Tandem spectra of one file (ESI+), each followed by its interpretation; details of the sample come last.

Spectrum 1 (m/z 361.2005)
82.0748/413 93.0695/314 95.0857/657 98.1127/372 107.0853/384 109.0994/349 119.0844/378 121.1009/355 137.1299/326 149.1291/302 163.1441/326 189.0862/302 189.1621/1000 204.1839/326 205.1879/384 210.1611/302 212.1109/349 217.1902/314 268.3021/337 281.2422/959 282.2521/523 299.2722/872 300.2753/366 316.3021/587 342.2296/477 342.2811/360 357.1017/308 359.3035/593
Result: Best ion formula, uncertain: C21H29O5+. Much of the strong signal is not assigned to this ion. Eluted at 7.0 min.

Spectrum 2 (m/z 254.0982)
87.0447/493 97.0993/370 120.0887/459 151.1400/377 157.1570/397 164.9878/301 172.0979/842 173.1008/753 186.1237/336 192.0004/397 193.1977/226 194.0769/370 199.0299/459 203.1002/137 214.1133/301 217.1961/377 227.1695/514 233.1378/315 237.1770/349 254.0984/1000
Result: Best ion formula, uncertain: C10H17NNaO5+. A better scan would help confirm this. Much of the strong signal is not assigned to this ion. Eluted at 7.0 min.

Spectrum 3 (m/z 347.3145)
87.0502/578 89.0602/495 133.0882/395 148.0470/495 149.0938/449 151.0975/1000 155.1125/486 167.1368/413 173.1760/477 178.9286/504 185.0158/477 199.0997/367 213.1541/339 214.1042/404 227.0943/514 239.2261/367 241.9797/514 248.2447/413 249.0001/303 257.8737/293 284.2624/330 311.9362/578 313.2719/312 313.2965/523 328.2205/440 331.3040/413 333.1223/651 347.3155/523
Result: Best ion formula, uncertain: C20H43O4+. A better scan would help confirm this. Much of the strong signal is not assigned to this ion. Eluted at 7.4 min.

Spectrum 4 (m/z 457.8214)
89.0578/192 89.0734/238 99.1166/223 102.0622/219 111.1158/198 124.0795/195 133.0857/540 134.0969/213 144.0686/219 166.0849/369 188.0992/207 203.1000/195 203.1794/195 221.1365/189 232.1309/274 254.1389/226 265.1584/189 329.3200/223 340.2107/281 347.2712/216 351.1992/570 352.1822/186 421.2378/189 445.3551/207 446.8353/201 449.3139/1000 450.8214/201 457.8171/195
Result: Small ions: 134.0969 C9H12N+, 111.1158 C8H15+, 99.1166 C7H15+. Eluted at 7.4 min.

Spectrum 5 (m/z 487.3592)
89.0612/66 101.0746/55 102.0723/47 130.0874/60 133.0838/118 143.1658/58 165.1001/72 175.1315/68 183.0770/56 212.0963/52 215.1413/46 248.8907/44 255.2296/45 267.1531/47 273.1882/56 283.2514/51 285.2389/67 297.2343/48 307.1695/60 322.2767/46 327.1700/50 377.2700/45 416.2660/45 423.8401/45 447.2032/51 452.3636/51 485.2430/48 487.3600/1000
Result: Best ion formula, uncertain: C25H52NaO7+. Another ion of the same compound would help confirm this. Eluted at 7.1 min.

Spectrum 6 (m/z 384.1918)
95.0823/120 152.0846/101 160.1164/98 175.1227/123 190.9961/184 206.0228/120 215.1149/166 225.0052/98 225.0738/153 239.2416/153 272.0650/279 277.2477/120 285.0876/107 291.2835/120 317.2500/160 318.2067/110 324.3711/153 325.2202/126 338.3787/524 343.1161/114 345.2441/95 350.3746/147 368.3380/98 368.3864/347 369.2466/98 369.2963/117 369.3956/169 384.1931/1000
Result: Composition C24H27NNaO2+; not identified further. Another ion of the same compound would help confirm this. Eluted at 7.6 min.

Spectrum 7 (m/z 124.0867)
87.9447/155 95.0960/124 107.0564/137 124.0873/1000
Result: Best ion formula, uncertain: C6H10N3+. Eluted at 7.1 min.

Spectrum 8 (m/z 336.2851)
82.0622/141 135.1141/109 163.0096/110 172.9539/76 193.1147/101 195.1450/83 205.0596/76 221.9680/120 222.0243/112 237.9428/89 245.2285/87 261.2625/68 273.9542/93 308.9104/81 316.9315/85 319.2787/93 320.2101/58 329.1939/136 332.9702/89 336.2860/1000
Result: Best ion formula, uncertain: C19H39NNaO2+. Another ion of the same compound would help confirm this. Eluted at 7.2 min.

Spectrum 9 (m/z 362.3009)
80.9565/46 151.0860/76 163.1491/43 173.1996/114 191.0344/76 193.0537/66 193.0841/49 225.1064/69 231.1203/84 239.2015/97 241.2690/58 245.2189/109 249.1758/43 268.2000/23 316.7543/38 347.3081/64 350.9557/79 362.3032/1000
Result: Best ion formula, uncertain: C21H41NNaO2+. Another ion of the same compound would help confirm this. Eluted at 7.4 min.

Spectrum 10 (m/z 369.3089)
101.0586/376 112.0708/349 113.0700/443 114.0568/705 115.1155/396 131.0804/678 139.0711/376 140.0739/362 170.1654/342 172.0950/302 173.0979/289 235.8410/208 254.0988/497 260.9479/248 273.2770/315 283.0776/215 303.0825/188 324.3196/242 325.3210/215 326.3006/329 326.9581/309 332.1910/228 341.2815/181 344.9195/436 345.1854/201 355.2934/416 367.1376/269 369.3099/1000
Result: Precursor loses HNCO to 326.3006, CO2 to 325.3210. Small ions: 131.0804 C5H11N2O2+. Eluted at 7.1 min.

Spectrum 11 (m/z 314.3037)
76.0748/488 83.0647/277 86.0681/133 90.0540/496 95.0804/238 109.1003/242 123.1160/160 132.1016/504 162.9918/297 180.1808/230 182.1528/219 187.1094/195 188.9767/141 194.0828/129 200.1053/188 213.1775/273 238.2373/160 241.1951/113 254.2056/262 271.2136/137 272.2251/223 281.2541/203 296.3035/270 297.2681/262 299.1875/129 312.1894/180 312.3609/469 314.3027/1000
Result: Best ion formula, uncertain: C19H40NO2+. A better scan would help confirm this. Much of the strong signal is not assigned to this ion. Eluted at 7.2 min.

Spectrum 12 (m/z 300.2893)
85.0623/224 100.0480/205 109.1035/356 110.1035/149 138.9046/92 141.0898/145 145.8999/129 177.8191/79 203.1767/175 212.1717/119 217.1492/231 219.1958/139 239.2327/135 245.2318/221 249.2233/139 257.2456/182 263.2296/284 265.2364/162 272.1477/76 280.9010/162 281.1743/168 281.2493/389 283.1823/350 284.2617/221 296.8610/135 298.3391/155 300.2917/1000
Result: Best ion formula, uncertain: C18H38NO2+. Much of the strong signal is not assigned to this ion. Eluted at 7.0 min.

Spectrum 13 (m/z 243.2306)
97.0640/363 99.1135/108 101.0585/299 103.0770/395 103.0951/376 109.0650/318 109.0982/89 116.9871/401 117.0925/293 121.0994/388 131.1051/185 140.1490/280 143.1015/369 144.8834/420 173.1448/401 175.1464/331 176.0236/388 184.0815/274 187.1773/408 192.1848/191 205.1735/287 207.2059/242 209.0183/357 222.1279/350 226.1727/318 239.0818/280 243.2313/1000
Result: Best ion formula, uncertain: C15H31O2+. A better scan would help confirm this. Much of the strong signal is not assigned to this ion. Eluted at 7.5 min.

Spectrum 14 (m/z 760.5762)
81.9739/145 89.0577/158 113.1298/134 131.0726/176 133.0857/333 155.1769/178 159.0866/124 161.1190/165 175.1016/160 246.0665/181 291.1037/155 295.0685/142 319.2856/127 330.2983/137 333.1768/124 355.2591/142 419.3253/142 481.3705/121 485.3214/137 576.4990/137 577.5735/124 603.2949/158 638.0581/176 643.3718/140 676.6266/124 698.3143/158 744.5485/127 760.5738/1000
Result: Best ion formula, uncertain: C38H82NO13+. A better scan would help confirm this. Eluted at 7.5 min.

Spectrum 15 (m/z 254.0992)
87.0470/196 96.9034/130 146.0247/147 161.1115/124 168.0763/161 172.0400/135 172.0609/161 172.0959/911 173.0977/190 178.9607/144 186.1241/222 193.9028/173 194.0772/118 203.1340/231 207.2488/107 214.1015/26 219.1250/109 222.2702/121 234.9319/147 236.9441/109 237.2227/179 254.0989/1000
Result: Best ion formula, uncertain: C10H17NNaO5+. A better scan would help confirm this. Eluted at 7.7 min.

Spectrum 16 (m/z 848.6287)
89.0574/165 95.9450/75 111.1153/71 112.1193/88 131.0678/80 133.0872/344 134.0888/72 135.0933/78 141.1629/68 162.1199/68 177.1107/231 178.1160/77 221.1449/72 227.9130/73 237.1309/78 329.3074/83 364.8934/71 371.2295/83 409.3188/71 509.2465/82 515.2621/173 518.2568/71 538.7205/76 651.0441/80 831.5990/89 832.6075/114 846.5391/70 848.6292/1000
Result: Precursor loses NH3 to 831.5990. Small ions: 141.1629 C10H21+, 111.1153 C8H15+. Eluted at 7.4 min.

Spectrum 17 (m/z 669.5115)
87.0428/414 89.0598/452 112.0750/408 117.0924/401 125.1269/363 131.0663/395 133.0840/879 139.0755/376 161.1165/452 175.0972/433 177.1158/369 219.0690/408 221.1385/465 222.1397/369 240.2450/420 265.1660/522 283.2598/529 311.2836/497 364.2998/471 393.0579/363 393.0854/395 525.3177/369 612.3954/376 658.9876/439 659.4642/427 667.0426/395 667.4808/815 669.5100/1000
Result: Best ion formula, uncertain: C35H73O11+. Another ion of the same compound would help confirm this. Much of the strong signal is not assigned to this ion. Eluted at 7.9 min.

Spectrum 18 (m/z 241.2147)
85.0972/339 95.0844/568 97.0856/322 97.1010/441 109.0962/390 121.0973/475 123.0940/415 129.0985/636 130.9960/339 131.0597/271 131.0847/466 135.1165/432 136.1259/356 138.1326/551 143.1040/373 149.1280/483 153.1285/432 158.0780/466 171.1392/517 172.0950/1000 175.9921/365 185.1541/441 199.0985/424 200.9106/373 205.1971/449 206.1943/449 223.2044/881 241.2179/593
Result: Composition C15H29O2+; not identified further. A better scan would help confirm this. Much of the strong signal is not assigned to this ion. Eluted at 7.1 min.

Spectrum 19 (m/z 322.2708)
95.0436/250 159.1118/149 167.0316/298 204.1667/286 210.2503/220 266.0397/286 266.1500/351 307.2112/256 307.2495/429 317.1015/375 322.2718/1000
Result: Best ion formula, uncertain: C18H37NNaO2+. Another ion of the same compound would help confirm this. Eluted at 7.0 min.

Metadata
Sample origin: Homo sapiens
Instrument: maXis
Study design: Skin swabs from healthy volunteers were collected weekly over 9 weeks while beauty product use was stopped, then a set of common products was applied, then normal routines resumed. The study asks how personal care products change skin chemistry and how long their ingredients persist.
Material: skin swab, Arm
Treatment: personal products before study
Time: week 0
Clinical group: healthy
Method: C18 positive ESI, maXis Q-TOF
Dataset: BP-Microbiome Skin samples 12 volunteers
